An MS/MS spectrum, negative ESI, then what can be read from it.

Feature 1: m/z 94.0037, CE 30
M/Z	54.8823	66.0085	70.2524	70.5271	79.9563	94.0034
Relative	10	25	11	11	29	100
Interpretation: Reads as inorganic or metal-containing ion. This scan alone may not settle the call. RT 15.0 min.

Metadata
Organism or sample type: Homo sapiens
Instrument: Thermo Q Exactive Orbitrap
Strain: 5637 bladder cancer cell line
Method: negative mode, reversed phase
Material: cultured cells
Time: 24 h
Sample metadata: sample source: T24 cells; chromatography: Reversed phase; Acquity UPLC HSS T3 (150 x 2.1mm,1.8um)
Data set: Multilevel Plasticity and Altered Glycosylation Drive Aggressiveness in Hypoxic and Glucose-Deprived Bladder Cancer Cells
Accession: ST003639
